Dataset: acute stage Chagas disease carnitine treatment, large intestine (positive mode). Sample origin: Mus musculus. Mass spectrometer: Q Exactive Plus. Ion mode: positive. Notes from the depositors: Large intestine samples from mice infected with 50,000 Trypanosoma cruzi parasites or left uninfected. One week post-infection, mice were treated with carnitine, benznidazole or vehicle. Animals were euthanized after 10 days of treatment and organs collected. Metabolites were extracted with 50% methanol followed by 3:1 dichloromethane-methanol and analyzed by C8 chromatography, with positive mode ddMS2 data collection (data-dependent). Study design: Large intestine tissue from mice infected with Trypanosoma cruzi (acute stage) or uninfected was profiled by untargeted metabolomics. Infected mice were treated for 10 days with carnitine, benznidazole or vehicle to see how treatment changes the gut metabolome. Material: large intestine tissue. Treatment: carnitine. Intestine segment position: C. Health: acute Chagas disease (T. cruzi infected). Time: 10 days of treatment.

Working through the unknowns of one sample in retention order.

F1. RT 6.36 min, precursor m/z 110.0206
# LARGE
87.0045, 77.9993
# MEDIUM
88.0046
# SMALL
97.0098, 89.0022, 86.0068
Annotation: Probably not a sample metabolite as such: magnesium adduct ion, MgC2H4N3O+. This scan alone may not settle the call. Estimated probability 0.89.

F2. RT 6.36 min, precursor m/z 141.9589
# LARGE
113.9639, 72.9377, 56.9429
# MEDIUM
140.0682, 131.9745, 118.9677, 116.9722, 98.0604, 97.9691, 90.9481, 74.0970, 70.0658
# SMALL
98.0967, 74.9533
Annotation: Probably not a sample metabolite as such: iron adduct ion, FeC3H4NO2+. Estimated probability 0.97.

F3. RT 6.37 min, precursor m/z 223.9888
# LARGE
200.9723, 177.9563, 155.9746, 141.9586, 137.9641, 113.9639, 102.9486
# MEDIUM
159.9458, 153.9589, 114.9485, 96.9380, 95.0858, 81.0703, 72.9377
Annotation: Likely inorganic or metal-containing ion. Estimated probability 0.65.

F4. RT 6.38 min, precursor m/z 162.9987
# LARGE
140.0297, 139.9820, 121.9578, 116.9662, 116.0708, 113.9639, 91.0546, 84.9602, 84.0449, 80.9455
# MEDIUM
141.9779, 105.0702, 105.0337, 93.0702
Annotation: Likely inorganic or metal-containing ion. This scan alone may not settle the call. Estimated probability 0.78.

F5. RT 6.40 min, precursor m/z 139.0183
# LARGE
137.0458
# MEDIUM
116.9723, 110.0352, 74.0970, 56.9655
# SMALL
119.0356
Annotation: Likely inorganic or metal-containing ion. This scan alone may not settle the call. Estimated probability 0.78.

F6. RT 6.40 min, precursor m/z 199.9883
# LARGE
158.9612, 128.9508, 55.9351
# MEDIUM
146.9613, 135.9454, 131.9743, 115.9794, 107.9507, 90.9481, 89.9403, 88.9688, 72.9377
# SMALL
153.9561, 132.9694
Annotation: Likely inorganic or metal-containing ion. Estimated probability 0.80.

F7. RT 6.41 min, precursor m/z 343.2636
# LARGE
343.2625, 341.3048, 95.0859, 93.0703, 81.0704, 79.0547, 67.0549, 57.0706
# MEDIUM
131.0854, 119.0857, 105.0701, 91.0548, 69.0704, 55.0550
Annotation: Small ions: 131.0854 C10H11+, 119.0857 C9H11+, 105.0701 C8H9+, 95.0859 C7H11+, 93.0703 C7H9+, 91.0548 C7H7+, 81.0704 C6H9+, 79.0547 C6H7+, 69.0704 C5H9+, 67.0549 C5H7+, 57.0706 C4H9+, 55.0550 C4H7+. Possible markers: 91.0548 (benzyl or tropylium).

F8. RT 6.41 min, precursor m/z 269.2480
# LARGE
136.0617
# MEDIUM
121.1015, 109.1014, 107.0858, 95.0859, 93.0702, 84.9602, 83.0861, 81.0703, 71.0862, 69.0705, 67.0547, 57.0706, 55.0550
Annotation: Ion formula C17H33O2+; adduct and structure open. Estimated probability 0.99.
Peak formulas, by exact mass: 121.1015 C9H13+ | 109.1014 C8H13+ | 107.0858 C8H11+ | 95.0859 C7H11+ | 93.0702 C7H9+ | 83.0861 C6H11+ | 81.0703 C6H9+ | 71.0862 C5H11+ | 69.0705 C5H9+ | 67.0547 C5H7+ | 57.0706 C4H9+ | 55.0550 C4H7+

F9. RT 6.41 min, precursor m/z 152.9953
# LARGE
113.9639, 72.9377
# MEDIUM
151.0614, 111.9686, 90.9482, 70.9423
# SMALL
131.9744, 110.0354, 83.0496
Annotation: Likely inorganic or metal-containing ion. Estimated probability 0.80.

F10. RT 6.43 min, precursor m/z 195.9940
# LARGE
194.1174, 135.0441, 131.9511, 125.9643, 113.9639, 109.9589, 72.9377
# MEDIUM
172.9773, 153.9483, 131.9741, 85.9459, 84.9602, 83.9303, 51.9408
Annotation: Likely inorganic or metal-containing ion. Estimated probability 0.80.

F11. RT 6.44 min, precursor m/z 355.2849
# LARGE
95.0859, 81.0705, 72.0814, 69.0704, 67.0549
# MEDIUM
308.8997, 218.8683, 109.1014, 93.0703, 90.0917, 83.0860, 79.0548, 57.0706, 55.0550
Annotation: Small ions: 109.1014 C8H13+, 95.0859 C7H11+, 93.0703 C7H9+, 90.0917 C4H12NO+, 83.0860 C6H11+, 81.0705 C6H9+, 79.0548 C6H7+, 72.0814 C4H10N+, 69.0704 C5H9+, 67.0549 C5H7+, 57.0706 C4H9+, 55.0550 C4H7+.

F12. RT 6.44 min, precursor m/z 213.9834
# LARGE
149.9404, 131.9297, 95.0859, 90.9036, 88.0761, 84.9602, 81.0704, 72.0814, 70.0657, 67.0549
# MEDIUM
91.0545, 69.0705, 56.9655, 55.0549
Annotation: Likely inorganic or metal-containing ion. This scan alone may not settle the call. Estimated probability 0.78.

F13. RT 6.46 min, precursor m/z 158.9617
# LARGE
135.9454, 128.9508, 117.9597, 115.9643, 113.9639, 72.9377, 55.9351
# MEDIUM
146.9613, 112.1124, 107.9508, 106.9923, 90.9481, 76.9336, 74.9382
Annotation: Likely inorganic or metal-containing ion. Estimated probability 0.80.

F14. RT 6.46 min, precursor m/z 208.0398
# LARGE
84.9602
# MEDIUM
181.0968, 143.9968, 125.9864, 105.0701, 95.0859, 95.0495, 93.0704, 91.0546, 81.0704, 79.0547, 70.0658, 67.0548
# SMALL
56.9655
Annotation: Likely inorganic or metal-containing ion. This scan alone may not settle the call. Estimated probability 0.78.

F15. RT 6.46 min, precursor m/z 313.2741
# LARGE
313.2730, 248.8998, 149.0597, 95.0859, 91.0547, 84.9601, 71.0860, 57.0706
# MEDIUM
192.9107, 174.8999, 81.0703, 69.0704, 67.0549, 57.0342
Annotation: Tentatively the lipid MG 16:0 (C19H38O4, [M+H-H2O]+). Estimated probability 0.54.
Peak formulas, by exact mass: 313.2730 C19H37O3+ (precursor) | 95.0859 C7H11+ | 91.0547 C7H7+ | 81.0703 C6H9+ | 71.0860 C5H11+ | 69.0704 C5H9+ | 67.0549 C5H7+ | 57.0706 C4H9+ | 57.0342 C3H5O+

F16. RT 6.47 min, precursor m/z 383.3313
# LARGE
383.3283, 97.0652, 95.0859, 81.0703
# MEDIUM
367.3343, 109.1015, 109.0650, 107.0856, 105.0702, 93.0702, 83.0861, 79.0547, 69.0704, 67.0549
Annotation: Small ions: 109.1015 C8H13+, 109.0650 C7H9O+, 107.0856 C8H11+, 105.0702 C8H9+, 97.0652 C6H9O+, 95.0859 C7H11+, 93.0702 C7H9+, 83.0861 C6H11+, 81.0703 C6H9+, 79.0547 C6H7+, 69.0704 C5H9+, 67.0549 C5H7+.

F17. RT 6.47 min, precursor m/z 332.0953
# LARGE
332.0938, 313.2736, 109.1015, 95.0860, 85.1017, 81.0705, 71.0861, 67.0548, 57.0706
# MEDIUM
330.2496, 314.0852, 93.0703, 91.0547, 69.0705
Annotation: C11H19NNaO9+; most likely C11H19NO9 as [M+Na]+. No structure assigned. Another ion of the same compound would help confirm this. Estimated probability 0.75.
Peak formulas, by exact mass: 332.0938 C11H19NNaO9+ (precursor) | 314.0852 C11H17NNaO8+ (loss of H2O) | 109.1015 C8H13+ | 95.0860 C7H11+ | 93.0703 C7H9+ | 91.0547 C7H7+ | 85.1017 C6H13+ | 81.0705 C6H9+ | 71.0861 C5H11+ | 69.0705 C5H9+ | 67.0548 C5H7+ | 57.0706 C4H9+

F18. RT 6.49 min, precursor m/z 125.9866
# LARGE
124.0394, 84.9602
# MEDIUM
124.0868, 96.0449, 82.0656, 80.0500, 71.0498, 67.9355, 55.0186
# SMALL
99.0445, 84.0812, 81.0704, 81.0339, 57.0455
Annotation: No confident match or formula.

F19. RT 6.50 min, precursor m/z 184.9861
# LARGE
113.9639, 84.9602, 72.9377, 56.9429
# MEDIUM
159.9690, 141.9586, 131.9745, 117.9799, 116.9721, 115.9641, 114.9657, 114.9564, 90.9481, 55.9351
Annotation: Likely inorganic or metal-containing ion. Estimated probability 0.80.

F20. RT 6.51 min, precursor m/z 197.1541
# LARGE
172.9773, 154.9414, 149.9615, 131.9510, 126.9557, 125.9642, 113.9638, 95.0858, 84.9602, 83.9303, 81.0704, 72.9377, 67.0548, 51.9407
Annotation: Small ions: 95.0858 C7H11+, 81.0704 C6H9+, 67.0548 C5H7+.

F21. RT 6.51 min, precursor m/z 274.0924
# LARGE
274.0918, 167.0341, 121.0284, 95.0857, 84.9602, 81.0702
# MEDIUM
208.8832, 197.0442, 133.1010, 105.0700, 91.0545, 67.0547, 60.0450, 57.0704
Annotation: Tentatively 5-N-Acetyl-2-deoxy-2,3-didehydro-neuraminic acid, CC(=O)NC1C(O)C=C(C(=O)O)OC1C(O)C(O)CO or a related isomer (C11H17NO8, [M+H-H2O]+). Estimated probability 0.52.
Possible structures for C11H17NO8 [M+H-H2O]+ (probability): 5-N-Acetyl-2-deoxy-2,3-didehydro-neuraminic acid, CC(=O)NC1C(O)C=C(C(=O)O)OC1C(O)C(O)CO 0.48 | CC(=O)NC1C2CC(O)(OC1C(O)C(O)CO)C(=O)O2 0.06 | other 0.46
Peak formulas, by exact mass: 274.0918 C11H16NO7+ (precursor) | 197.0442 C9H9O5+ (loss of C2H7NO2) | 167.0341 C8H7O4+ | 133.1010 C10H13+ | 121.0284 C7H5O2+ | 105.0700 C8H9+ | 95.0857 C7H11+ | 91.0545 C7H7+ | 81.0702 C6H9+ | 67.0547 C5H7+ | 60.0450 C2H6NO+ | 57.0704 C4H9+

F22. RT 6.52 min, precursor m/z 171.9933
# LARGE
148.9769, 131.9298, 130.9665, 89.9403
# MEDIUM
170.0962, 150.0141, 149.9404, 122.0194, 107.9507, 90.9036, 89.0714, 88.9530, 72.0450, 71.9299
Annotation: Likely inorganic or metal-containing ion. This scan alone may not settle the call. Estimated probability 0.78.

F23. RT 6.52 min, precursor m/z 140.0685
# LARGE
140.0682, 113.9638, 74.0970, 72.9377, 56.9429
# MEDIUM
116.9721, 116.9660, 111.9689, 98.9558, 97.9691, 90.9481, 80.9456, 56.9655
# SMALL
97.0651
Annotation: Likely inorganic or metal-containing ion. This scan alone may not settle the call. Estimated probability 0.78.

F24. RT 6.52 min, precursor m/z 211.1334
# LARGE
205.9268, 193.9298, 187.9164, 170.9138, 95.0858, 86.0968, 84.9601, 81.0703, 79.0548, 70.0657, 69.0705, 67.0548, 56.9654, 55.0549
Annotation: Small ions: 95.0858 C7H11+, 86.0968 C5H12N+, 81.0703 C6H9+, 79.0548 C6H7+, 69.0705 C5H9+, 67.0548 C5H7+, 55.0549 C4H7+. Possible markers: 86.0968 (leucine or isoleucine immonium).

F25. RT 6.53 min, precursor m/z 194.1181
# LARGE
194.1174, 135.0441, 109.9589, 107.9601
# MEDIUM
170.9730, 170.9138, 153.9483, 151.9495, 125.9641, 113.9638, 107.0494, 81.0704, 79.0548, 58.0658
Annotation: C11H16NO2+; most likely C11H15NO2 as [M+H]+. No structure assigned. Some main peaks are unassigned, so the spectrum may be mixed.

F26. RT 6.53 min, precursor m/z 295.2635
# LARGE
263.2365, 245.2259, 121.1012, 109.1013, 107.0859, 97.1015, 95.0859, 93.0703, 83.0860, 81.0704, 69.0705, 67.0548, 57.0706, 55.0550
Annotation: Tentatively the lipid FA 18:1;O methyl ester (C19H36O3, [M+H-H2O]+). Estimated probability 0.65.
Peak formulas, by exact mass: 263.2365 C18H31O+ (loss of CH4O) | 121.1012 C9H13+ | 109.1013 C8H13+ | 107.0859 C8H11+ | 97.1015 C7H13+ | 95.0859 C7H11+ | 93.0703 C7H9+ | 83.0860 C6H11+ | 81.0704 C6H9+ | 69.0705 C5H9+ | 67.0548 C5H7+ | 57.0706 C4H9+ | 55.0550 C4H7+

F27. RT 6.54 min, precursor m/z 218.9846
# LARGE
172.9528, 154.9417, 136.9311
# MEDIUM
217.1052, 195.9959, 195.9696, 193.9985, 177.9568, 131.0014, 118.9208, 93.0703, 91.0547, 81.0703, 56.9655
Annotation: Likely inorganic or metal-containing ion. This scan alone may not settle the call. Estimated probability 0.78.

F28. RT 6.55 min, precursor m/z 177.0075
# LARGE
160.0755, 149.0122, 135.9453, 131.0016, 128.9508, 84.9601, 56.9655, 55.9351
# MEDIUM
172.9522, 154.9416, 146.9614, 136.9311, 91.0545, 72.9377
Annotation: Probably not a sample metabolite as such: iron adduct ion, FeC2H9N4O2+. Estimated probability 0.94.

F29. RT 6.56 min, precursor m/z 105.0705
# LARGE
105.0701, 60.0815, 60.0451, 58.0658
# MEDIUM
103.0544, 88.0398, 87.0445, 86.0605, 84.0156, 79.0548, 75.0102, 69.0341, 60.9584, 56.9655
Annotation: Best ion formula, uncertain: C8H9+. Possibly formed in the source. Some main peaks are unassigned, so the spectrum may be mixed.
